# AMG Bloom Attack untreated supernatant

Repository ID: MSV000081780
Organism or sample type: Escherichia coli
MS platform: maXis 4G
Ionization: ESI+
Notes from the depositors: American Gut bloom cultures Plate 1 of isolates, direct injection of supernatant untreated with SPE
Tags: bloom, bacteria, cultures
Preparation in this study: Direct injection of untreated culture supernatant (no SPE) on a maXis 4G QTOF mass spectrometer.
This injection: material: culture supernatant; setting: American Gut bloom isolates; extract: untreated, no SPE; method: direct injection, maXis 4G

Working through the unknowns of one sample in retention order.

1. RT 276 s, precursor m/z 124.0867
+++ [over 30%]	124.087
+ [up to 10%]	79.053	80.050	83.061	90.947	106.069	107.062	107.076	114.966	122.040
Tentative composition C6H10N3+.

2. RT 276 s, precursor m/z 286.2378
+++ [over 30%]	86.096 [C5H12N+]	132.102 [C6H14NO2+]
++ [10 to 30%]	85.103	95.086 [C7H11+]	110.071	155.145	223.157	268.231
+ [up to 10%]	161.119	216.015
Ion C16H32NO3+, likely [M+H]+ of C16H31NO3; structure open. A better scan would help confirm this.
Ranked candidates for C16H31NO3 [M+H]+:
Leu-C10:0, CCCCCCCCCC(=O)NC(CC(C)C)C(=O)O: 30%
2-(decanoylamino)hexanoic acid, CCCCCCCCCC(=O)NC(CCCC)C(=O)O: 9%
2-(decanoylamino)-3-methylpentanoic acid, CCCCCCCCCC(=O)NC(C(=O)O)C(C)CC (in silico): 4%
other: 57%

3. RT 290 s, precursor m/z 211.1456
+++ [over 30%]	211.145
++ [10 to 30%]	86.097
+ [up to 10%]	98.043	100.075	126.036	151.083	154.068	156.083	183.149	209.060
Ion formula C11H19N2O2+; adduct and structure open. A better scan would help confirm this.

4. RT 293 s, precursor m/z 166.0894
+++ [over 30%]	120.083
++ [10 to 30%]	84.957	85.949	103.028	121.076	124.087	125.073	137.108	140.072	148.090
Losses from the precursor: CH2O2 to 120.083. No formula scored well. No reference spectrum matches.

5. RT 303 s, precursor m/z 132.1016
+++ [over 30%]	86.096 [C5H12N+ (loss of CH2O2)]	132.102 [C6H14NO2+ (precursor)]
++ [10 to 30%]	87.099
+ [up to 10%]	86.001	97.997	113.955	115.964
[M+H]+ of C6H13NO2; a weak lead is Leucine, CC(C)CC(N)C(=O)O or something close to it. Likely class: Carboxylic acids and derivatives.
Ranked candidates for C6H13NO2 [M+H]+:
Leucine, CC(C)CC(N)C(=O)O: 52%
Isoleucine, CCC(C)C(N)C(=O)O: 7%
other: 41%

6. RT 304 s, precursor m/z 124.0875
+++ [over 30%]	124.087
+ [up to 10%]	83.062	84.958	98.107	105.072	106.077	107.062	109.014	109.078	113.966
Ion formula C6H10N3+; adduct and structure open. A better scan would help confirm this.

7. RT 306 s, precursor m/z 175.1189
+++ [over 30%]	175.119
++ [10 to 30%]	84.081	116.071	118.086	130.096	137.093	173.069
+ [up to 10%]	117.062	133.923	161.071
Tentatively Arginine, NC(N)=NCCCC(N)C(=O)O (C6H14N4O2, [M+H]+).

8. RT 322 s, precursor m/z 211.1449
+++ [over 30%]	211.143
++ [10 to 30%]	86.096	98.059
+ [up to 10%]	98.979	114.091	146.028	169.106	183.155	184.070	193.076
Low-mass fragments fit 86.096 C5H12N+. Commonly read as 86.096 (leucine or isoleucine immonium), though other structures fit. No formula scored well. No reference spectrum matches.

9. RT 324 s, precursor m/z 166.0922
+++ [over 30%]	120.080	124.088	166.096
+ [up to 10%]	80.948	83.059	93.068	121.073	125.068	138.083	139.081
No formula scored well. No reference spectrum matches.

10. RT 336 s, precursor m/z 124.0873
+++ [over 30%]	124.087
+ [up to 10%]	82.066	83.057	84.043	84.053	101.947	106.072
Ion C6H10N3+, likely [M+H]+ of C6H9N3; structure open.

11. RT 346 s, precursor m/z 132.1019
+++ [over 30%]	86.096 [C5H12N+ (loss of CH2O2)]	132.102 [C6H14NO2+ (precursor)]
++ [10 to 30%]	87.101
+ [up to 10%]	85.050	97.014	109.027
[M+H]+ of C6H13NO2; a weak lead is Leucine, CC(C)CC(N)C(=O)O or something close to it. Likely class: Carboxylic acids and derivatives. A better scan would help confirm this.
Ranked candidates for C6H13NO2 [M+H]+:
Leucine, CC(C)CC(N)C(=O)O: 65%
Isoleucine, CCC(C)C(N)C(=O)O: 4%
other: 31%

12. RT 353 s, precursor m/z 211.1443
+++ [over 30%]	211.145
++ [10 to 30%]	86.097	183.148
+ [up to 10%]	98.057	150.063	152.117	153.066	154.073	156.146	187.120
Ion C11H19N2O2+, likely [M+H]+ of C11H18N2O2; structure open.

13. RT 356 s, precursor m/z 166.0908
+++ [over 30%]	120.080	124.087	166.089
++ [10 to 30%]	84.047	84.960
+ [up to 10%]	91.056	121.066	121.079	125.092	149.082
No formula scored well. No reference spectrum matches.

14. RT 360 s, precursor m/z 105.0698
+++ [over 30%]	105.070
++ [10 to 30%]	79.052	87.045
Ion formula C8H9+; adduct and structure open. A better scan would help confirm this.

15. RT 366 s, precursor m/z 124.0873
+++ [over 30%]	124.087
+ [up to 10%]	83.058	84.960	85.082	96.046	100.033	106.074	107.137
Tentative composition C6H10N3+.

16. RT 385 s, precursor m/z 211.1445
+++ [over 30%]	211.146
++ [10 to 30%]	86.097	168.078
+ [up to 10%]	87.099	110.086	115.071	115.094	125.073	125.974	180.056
Ion C11H19N2O2+, likely [M+H]+ of C11H18N2O2; structure open.

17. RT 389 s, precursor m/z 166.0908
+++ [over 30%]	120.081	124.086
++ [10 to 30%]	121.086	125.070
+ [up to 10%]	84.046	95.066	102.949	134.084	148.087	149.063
No formula scored well. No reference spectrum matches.

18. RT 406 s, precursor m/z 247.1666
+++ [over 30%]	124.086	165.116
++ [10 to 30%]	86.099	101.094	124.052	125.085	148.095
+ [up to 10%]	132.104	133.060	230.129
Tentative composition C12H19N6+.

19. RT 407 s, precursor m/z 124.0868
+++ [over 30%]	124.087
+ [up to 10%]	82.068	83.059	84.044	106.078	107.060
Ion formula C6H10N3+; adduct and structure open. A better scan would help confirm this.

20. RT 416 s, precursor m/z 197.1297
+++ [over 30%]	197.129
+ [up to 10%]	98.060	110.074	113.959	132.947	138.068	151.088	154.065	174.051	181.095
Tentative composition C10H17N2O2+. A better scan would help confirm this.

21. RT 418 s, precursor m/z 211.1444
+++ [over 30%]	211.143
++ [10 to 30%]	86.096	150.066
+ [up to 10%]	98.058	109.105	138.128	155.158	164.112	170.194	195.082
Ion C11H19N2O2+, likely [M+H]+ of C11H18N2O2; structure open.

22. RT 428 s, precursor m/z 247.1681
+++ [over 30%]	124.088 [C6H10N3+]
++ [10 to 30%]	125.089	189.125 [C11H15N3+•]
+ [up to 10%]	95.086 [C7H11+]	107.964	126.099	136.083	176.128	188.118 [C11H14N3+ (loss of CH5N3)]	201.082
Ion formula C12H19N6+; adduct and structure open. A better scan would help confirm this.

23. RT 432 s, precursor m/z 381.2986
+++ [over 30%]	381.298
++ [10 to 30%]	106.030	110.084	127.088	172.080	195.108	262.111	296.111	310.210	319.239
Ion formula C21H42NaO4+; adduct and structure open. Another ion of the same compound would help confirm this. Much of the strong signal is not assigned to this ion.

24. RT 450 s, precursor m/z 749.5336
+++ [over 30%]	575.504 [C37H67O4+]	577.521 [C37H69O4+]	578.522
++ [10 to 30%]	164.009	576.508	605.557
+ [up to 10%]	95.085 [C7H11+]	339.284	579.535 [C37H71O4+]	604.534
Ion C40H78O10P+, likely [M+H]+ of C40H77O10P; structure open. Likely class: Glycerophospholipids.

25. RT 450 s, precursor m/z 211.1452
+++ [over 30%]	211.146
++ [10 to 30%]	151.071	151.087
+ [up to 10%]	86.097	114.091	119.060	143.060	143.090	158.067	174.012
Tentative composition C11H19N2O2+.

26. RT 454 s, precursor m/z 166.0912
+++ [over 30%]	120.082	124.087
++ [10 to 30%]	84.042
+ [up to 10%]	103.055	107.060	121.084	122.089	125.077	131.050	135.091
No formula scored well. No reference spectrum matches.

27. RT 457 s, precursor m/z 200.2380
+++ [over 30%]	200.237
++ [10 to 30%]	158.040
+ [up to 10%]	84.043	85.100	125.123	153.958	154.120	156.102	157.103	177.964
Tentative composition C13H30N+.

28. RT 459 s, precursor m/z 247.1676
+++ [over 30%]	124.086 [C6H10N3+]
++ [10 to 30%]	99.066	133.026	189.113 [C10H13N4+ (loss of C2H6N2)]
+ [up to 10%]	83.086 [C6H11+]	84.092	109.101 [C8H13+]	129.063	130.052	158.097
Ion formula C12H19N6+; adduct and structure open. A better scan would help confirm this.

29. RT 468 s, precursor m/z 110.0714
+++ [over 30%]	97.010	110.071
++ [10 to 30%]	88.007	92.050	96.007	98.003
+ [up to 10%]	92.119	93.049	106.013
Tentative composition C5H8N3+. A better scan would help confirm this.

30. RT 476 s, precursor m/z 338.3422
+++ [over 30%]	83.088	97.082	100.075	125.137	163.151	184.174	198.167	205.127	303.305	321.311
Losses from the precursor: H2O + NH3 to 303.305. No formula scored well. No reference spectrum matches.
